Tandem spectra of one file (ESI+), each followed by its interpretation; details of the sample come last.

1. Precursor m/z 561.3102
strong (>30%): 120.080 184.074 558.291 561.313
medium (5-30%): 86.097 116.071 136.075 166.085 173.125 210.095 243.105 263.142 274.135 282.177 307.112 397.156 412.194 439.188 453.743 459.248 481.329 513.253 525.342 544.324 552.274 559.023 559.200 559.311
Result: Low-mass fragments fit 116.071 C5H10NO2+, 86.097 C5H12N+. Formula: undetermined. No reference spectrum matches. Elutes at 215 s.

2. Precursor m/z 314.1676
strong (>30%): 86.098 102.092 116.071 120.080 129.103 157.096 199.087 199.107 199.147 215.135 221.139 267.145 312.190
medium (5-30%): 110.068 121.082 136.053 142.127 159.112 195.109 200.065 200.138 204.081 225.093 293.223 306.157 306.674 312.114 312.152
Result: Low-mass fragments fit 116.071 C5H10NO2+, 86.098 C5H12N+. Possible markers: 86.098 (leucine or isoleucine immonium). Formula: undetermined. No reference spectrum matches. Elutes at 125 s.

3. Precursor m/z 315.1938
strong (>30%): 195.117 [C15H15+ (loss of C5H12O3)] 251.177 [C19H23+ (loss of CH2O2 + H2O)] 269.188 [C19H25O+ (loss of CH2O2)] 315.192 [precursor]
medium (5-30%): 123.117 [C9H15+ (loss of C11H12O3)] 129.072 135.115 143.081 147.084 149.097 [C10H13O+ (loss of C10H14O2)] 165.066 169.097 175.111 [C12H15O+ (loss of C8H12O2)] 179.073 189.126 [C13H17O+ (loss of C7H10O2)] 193.098 201.125 [C14H17O+ (loss of C6H10O2)] 210.136 213.127 [C15H17O+ (loss of C5H10O2)] 221.137 232.129 236.157 252.184 253.191 270.188 296.265 297.181 [C20H25O2+ (loss of H2O)] 313.215
Result: Likely formula C20H26O3 ([M+H]+, ion C20H27O3+). Confidence 0.80. Elutes at 285 s.

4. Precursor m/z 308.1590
strong (>30%): 168.136 196.131
medium (5-30%): 95.052 96.082 [C6H10N+] 105.071 [C8H9+] 107.052 123.096 130.089 156.075 [C6H10N3O2+ (loss of C9H12O2)] 161.093 [C6H13N2O3+ (loss of C9H9NO)] 161.131 [C12H17+ (loss of C3H5N3O4)] 167.115 179.124 193.096 [C10H13N2O2+ (loss of C5H9NO2)] 196.098 [C10H14NO3+ (loss of C5H8N2O)] 211.099 213.126 213.164 221.157 234.080 248.145 253.063 262.153 [C14H20N3O2+ (loss of CH2O2)] 263.152 283.109 290.154 291.189 308.160 [precursor]
Result: Best ion formula, uncertain: C15H22N3O4+. A better scan would help confirm this. Confidence 0.69. Elutes at 214 s.
Candidates for C15H21N3O4 [M+H]+, with the chance of each: O=C(O)c1cn(CC2CCC3CNC(C(=O)O)CC3C2)cn1, p=0.24; other, p=0.76

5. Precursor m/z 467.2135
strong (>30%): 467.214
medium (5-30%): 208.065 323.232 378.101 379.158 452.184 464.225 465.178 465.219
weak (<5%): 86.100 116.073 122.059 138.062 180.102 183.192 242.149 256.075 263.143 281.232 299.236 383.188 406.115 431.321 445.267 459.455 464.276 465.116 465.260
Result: Best ion formula, uncertain: C24H32N2NaO6+. This ion alone may not settle the call. Elutes at 201 s.

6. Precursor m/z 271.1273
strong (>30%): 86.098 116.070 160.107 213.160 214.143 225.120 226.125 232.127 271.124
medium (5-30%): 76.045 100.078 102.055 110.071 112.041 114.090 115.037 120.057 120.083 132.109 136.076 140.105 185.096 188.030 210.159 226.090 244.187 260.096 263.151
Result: Low-mass fragments fit 116.070 C5H10NO2+, 102.055 C4H8NO2+, 86.098 C5H12N+. Possible markers: 86.098 (leucine or isoleucine immonium). Formula: undetermined. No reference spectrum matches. Elutes at 125 s.

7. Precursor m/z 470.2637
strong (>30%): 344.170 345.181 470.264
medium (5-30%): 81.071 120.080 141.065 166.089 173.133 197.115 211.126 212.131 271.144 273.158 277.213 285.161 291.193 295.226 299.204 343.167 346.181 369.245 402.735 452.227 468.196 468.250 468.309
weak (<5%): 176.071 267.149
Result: Low-mass fragments fit 81.071 C6H9+. Tentative formulas, best first: C26H36N3O5+ (score 0.14, explains 78%). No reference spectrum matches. Elutes at 225 s.

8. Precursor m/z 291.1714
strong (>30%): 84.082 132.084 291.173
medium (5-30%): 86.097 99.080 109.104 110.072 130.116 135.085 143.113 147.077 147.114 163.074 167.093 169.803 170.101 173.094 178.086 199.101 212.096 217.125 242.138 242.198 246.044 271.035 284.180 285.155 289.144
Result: Best ion formula, uncertain: C13H27N2O3S+. A better scan would help confirm this. Elutes at 133 s.

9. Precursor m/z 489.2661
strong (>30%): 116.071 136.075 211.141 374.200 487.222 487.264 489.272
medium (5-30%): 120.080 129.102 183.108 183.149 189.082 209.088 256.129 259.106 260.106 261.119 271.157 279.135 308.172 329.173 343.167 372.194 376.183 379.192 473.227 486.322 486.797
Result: Low-mass fragments fit 116.071 C5H10NO2+. Formula: undetermined. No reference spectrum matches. Elutes at 158 s.

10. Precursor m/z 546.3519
strong (>30%): 156.076 [C6H10N3O2+] 546.353 [precursor]
medium (5-30%): 110.072 157.081 528.347 [C30H46N3O5+ (loss of H2O)]
weak (<5%): 86.097 [C5H12N+] 94.096 120.082 121.064 [C8H9O+] 147.046 159.085 169.063 175.115 263.137 [C14H19N2O3+] 299.196 [C15H27N2O4+] 330.208 [C20H28NO3+] 341.148 343.165 [C19H23N2O4+] 344.175 345.090 419.231 468.255 492.333 [C28H46NO6+ (loss of C2H2N2)] 510.327 [C30H44N3O4+ (loss of 2 H2O)] 511.329 526.363 527.256 544.325
Result: Likely formula C30H47N3O6 ([M+H]+, ion C30H48N3O6+). Class: Steroids and steroid derivatives. Confidence 0.79. Elutes at 224 s.

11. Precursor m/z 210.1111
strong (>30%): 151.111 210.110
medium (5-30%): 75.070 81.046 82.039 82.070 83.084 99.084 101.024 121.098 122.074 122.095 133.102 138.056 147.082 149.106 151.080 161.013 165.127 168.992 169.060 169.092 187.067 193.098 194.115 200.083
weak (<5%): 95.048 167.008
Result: Best ion formula, uncertain: C11H16NO3+. A better scan would help confirm this. Elutes at 182 s.

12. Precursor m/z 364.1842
strong (>30%): 263.138 [C14H19N2O3+ (loss of C4H7NO2)] 364.186 [precursor]
medium (5-30%): 84.080 [C5H10N+] 86.098 104.052 121.082 130.083 155.081 [C7H11N2O2+] 169.133 [C9H17N2O+ (loss of C9H9NO4)] 171.111 [C8H15N2O2+ (loss of C10H11NO3)] 172.122 174.097 199.106 [C9H15N2O3+ (loss of C9H11NO2)] 209.102 213.127 [C15H17O+ (loss of C3H9N3O4)] 217.124 222.134 [C9H20NO5+ (loss of C9H6N2)] 229.156 245.094 248.142 264.140 307.155 [C17H23O5+ (loss of CH3N3)] 318.130 [C17H20NO5+ (loss of CH6N2)] 339.068 345.168 346.136 346.177 [C18H24N3O4+ (loss of H2O)] 362.200
Result: Best ion formula, uncertain: C18H26N3O5+. A better scan would help confirm this. Confidence 0.71. Elutes at 133 s.

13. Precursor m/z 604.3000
strong (>30%): 213.119 [C5H17N4O5+] 604.298
medium (5-30%): 110.072 [C5H8N3+] 129.102 [C6H13N2O+] 136.073 172.082 [C5H10N5O2+] 182.087 186.118 197.126 211.143 [C11H19N2O2+] 215.136 227.106 [C15H15O2+] 229.156 233.130 235.124 [C16H15N2+] 247.083 261.121 323.158 326.171 328.131 368.186 [C22H26NO4+] 376.193 477.217 489.233 [C24H33N4O7+ (loss of C5H9NO2)] 601.233 601.298 602.267 602.294
Result: Best ion formula, uncertain: C29H42N5O9+. A better scan would help confirm this. Confidence 0.64. Elutes at 162 s.
Candidates for C29H41N5O9 [M+H]+, with the chance of each: beta-casochemotide-1, CC(C)C(NC(=O)C1CCCN1C(=O)C(N)Cc1ccc(O)cc1)C(=O)NC(CCC(=O)O)C(=O)N1CCCC1C(=O)O, p=0.39; other, p=0.61

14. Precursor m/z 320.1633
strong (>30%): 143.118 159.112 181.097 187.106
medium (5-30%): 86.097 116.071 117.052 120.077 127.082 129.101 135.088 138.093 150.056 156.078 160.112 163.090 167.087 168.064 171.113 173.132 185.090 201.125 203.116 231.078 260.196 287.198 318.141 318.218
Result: Low-mass fragments fit 116.071 C5H10NO2+, 86.097 C5H12N+. Possible markers: 86.097 (leucine or isoleucine immonium). Formula: undetermined. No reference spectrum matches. Elutes at 124 s.

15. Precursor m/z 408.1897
strong (>30%): 116.070 [C5H10NO2+] 182.058 248.101 [C7H19KN3O4+ (loss of C11H12O)] 265.130 [C12H22KN2O2+ (loss of C6H9NO3)] 293.126 [C13H22KN2O3+ (loss of C5H9NO2)] 406.192
medium (5-30%): 110.072 [C5H8N3+] 129.105 157.071 166.089 177.029 199.102 205.061 215.135 220.108 243.129 250.059 [C9H13KN3O3+ (loss of C9H18O2)] 262.111 263.121 [C17H20K+ (loss of CH11N3O5)] 295.137 311.191 344.222 365.222 389.163 390.166 390.198 395.449 406.135
Result: Best ion formula, uncertain: C18H31KN3O5+. This ion alone may not settle the call. Confidence 0.62. Elutes at 163 s.

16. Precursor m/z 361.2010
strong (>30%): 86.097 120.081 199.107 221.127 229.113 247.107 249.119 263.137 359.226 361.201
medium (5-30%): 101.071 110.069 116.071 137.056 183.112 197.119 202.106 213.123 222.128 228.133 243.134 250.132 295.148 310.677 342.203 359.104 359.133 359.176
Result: Low-mass fragments fit 120.081 C8H10N+, 116.071 C5H10NO2+, 101.071 C4H9N2O+, 86.097 C5H12N+. Possible markers: 120.081 (phenylalanine immonium), 86.097 (leucine or isoleucine immonium). Formula: undetermined. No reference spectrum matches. Elutes at 133 s.

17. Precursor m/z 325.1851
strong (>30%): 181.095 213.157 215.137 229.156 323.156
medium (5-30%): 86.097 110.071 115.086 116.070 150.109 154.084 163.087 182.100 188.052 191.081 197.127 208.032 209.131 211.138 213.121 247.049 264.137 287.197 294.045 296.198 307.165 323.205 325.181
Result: Low-mass fragments fit 116.070 C5H10NO2+, 115.086 C5H11N2O+, 86.097 C5H12N+. Formula: undetermined. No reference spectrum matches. Elutes at 133 s.

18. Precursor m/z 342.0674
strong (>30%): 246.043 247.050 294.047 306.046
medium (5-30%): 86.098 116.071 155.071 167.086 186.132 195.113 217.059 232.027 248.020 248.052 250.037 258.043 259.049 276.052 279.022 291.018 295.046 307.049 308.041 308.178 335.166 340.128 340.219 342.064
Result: Precursor loses 2 H2O to 306.046. Low-mass fragments fit 116.071 C5H10NO2+, 86.098 C5H12N+. Formula: undetermined. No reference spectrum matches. Elutes at 132 s.

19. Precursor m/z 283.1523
strong (>30%): 151.039 [C8H7O3+ (loss of C7H16O2)] 163.036 193.084 [C11H13O3+ (loss of C4H10O2)] 205.083 [C12H13O3+ (loss of C3H10O2)] 247.134 [C15H19O3+ (loss of 2 H2O)]
medium (5-30%): 89.061 111.109 122.043 127.041 152.038 165.052 173.130 175.074 181.053 187.079 194.086 201.148 [C11H21O3+ (loss of C4H2O2)] 203.099 206.092 211.100 215.119 220.150 231.121 [C11H19O5+ (loss of C4H4)] 248.137 257.192 265.133 275.178 281.153
Result: Best ion formula, uncertain: C15H23O5+. A better scan would help confirm this. Confidence 0.80. Elutes at 239 s.

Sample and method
Sample origin: Mus musculus
Mass spectrometer: maXis
Preparation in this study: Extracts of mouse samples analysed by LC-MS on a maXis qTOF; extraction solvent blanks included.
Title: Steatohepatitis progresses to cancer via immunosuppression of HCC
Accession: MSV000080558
